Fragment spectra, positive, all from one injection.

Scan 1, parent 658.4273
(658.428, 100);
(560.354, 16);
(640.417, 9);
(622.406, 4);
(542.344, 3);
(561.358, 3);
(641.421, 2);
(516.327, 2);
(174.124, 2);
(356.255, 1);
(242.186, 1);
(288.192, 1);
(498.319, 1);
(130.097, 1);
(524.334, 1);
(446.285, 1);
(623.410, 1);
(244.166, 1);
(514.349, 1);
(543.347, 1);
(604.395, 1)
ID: Precursor loses H2O to 640.417, 2 H2O to 622.406. By mass alone: 174.124 C7H16N3O2+, 130.097 C5H12N3O+. RT = 166 s

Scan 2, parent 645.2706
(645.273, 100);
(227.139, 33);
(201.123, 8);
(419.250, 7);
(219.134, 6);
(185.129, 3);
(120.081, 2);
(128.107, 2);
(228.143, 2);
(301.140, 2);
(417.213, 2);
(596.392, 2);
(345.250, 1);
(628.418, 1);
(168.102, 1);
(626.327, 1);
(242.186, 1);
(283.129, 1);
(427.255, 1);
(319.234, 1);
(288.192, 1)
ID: By mass alone: 128.107 C7H14NO+, 120.081 C8H10N+. RT = 167 s

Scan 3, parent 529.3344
(228.171, 100) (C11H22N3O2+);
(145.065, 40) (C10H9O+);
(211.144, 36) (C11H19N2O2+);
(183.149, 23) (C10H19N2O+);
(184.097, 20) (C9H14NO3+);
(173.092, 17) (C7H13N2O3+);
(302.171, 16) (C13H24N3O5+);
(198.113, 11) (C10H16NO3+);
(242.186, 10) (C12H24N3O2+);
(227.103, 10) (C10H15N2O4+);
(159.092, 9) (C10H11N2+);
(256.166, 9) (C12H22N3O3+);
(291.048, 7);
(285.124, 7) (C16H17N2O3+);
(381.214, 7) (C18H29N4O5+);
(116.071, 6) (C5H10NO2+);
(119.082, 5) (C4H11N2O2+);
(229.174, 5);
(494.298, 5) (C24H40N5O6+ (loss of H2O + NH3));
(371.193, 5) (C16H27N4O6+);
(258.109, 5) (C10H16N3O5+);
(284.161, 5) (C13H22N3O4+)
ID: Ion formula probably C24H45N6O7+. RT = 169 s

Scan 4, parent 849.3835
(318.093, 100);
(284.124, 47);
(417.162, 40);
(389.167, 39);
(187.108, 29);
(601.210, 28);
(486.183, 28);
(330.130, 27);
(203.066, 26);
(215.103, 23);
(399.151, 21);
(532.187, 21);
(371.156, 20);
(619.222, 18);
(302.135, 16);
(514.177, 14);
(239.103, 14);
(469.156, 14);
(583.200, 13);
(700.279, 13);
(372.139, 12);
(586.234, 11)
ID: Unknown. RT = 171 s

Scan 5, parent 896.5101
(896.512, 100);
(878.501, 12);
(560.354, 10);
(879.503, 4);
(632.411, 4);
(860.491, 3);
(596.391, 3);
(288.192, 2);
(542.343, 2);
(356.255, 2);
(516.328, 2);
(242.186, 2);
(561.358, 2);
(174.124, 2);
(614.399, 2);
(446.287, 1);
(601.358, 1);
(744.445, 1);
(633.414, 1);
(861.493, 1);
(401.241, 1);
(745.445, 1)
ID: Precursor loses H2O to 878.501, 2 H2O to 860.491. By mass alone: 174.124 C7H16N3O2+. RT = 179 s

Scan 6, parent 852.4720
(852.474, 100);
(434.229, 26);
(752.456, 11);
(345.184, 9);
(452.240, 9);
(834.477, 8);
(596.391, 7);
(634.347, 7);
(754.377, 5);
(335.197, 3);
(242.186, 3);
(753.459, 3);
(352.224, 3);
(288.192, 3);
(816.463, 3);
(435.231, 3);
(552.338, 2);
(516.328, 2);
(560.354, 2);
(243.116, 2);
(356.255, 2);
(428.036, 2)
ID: No annotation. RT = 181 s

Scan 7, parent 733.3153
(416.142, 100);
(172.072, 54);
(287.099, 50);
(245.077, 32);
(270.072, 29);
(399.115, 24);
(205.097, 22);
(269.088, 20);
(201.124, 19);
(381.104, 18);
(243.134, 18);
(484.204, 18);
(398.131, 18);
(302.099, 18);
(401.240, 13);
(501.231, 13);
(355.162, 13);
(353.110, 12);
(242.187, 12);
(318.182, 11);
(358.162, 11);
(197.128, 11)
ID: By mass alone: 172.072 C6H10N3O3+. RT = 183 s

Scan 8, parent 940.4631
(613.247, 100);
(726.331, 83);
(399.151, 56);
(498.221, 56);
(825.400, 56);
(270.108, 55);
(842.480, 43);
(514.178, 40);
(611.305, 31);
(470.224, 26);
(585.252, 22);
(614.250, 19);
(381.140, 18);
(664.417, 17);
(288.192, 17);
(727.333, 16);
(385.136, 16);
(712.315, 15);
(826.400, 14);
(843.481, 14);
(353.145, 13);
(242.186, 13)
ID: Unknown. RT = 183 s

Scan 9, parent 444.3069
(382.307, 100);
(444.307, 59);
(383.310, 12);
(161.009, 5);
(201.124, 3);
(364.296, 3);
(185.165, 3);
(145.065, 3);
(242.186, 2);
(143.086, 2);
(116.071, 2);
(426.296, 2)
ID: Candidate ion formulas, none certain: C22H42N3O6+ (score 0.61, explains 80%). If right, neutral C22H41N3O6, [M+H]+. Under C22H42N3O6+: main product ions: 382.307 C21H40N3O3+, 161.009 C5H5O6+. RT = 184 s

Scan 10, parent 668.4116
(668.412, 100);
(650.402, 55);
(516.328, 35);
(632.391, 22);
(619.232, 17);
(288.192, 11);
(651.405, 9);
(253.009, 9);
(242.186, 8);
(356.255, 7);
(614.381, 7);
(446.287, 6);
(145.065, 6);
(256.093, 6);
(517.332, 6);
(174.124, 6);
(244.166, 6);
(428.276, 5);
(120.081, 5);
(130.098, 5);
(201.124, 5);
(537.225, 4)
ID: Precursor loses H2O to 650.402, 2 H2O to 632.391, 3 H2O to 614.381. Candidate ion formulas, none certain: C34H58N3O10+ (score 0.89, explains 85%). If right, neutral C34H57N3O10, [M+H]+. Under C34H58N3O10+: assigned ions: 650.402 C34H56N3O9+, 632.391 C34H54N3O8+, 614.381 C34H52N3O7+, 516.328 C25H46N3O8+, 446.287 C21H40N3O7+, 428.276 C21H38N3O6+, 356.255 C18H34N3O4+, 288.192 C13H26N3O4+, 256.093 C10H14N3O5+, 253.009 C9H5N2O7+, 244.166 C11H22N3O3+, 242.186 C12H24N3O2+, 201.124 C9H17N2O3+, 174.124 C7H16N3O2+, 145.065 C10H9O+, 130.098 C5H12N3O+, 120.081 C8H10N+. RT = 184 s

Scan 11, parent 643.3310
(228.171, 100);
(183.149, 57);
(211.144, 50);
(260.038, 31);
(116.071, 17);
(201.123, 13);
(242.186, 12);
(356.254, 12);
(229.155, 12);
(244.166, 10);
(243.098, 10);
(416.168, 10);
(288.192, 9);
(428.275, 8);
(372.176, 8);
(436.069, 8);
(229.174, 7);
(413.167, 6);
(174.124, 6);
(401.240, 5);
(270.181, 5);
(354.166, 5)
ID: By mass alone: 174.124 C7H16N3O2+, 116.071 C5H10NO2+. RT = 186 s

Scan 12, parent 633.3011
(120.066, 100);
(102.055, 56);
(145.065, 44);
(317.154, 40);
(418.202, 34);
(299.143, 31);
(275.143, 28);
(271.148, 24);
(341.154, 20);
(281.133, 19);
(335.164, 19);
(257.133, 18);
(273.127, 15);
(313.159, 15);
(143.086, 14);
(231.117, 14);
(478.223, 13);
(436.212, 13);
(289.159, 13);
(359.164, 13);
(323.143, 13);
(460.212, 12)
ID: By mass alone: 143.086 C11H11+, 120.066 C4H10NO3+, 102.055 C4H8NO2+. RT = 187 s

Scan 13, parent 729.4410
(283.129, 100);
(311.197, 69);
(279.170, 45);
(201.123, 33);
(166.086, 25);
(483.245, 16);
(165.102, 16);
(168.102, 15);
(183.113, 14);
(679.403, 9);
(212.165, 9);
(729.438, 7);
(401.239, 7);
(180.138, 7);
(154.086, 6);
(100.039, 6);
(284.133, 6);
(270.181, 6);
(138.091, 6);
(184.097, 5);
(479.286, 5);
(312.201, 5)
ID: By mass alone: 166.086 C9H12NO2+, 165.102 C9H13N2O+, 154.086 C8H12NO2+, 138.091 C8H12NO+, 100.039 C4H6NO2+. Candidate ion formulas, none certain: C37H62N4NaO9+ (score 0.14, explains 100%). RT = 187 s

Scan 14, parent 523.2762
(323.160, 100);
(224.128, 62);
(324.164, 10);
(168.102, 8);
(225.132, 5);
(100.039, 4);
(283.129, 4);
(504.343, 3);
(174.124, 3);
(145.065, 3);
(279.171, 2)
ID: Candidate ion formulas, none certain: C25H39N4O8+ (score 0.12, explains 94%). RT = 190 s

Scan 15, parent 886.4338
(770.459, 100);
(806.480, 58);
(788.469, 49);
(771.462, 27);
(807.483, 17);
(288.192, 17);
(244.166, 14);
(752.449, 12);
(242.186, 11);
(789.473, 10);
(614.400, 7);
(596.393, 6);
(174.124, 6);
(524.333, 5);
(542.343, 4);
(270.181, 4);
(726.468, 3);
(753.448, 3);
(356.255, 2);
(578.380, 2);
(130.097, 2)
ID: Ion formula probably C41H60N9O13+. This ion alone may not settle the call. Much of the strong signal is not assigned to this ion. RT = 190 s

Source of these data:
Sample origin: Streptomyces sp.
Acquired on: Q Exactive
Preparation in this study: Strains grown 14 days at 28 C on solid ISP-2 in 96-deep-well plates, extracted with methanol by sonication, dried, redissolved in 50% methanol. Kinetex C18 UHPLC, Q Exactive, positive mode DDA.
Time: 14 days
Method: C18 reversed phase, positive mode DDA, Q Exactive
Extract: methanol
Medium: ISP-2 agar
Material: culture extract
Data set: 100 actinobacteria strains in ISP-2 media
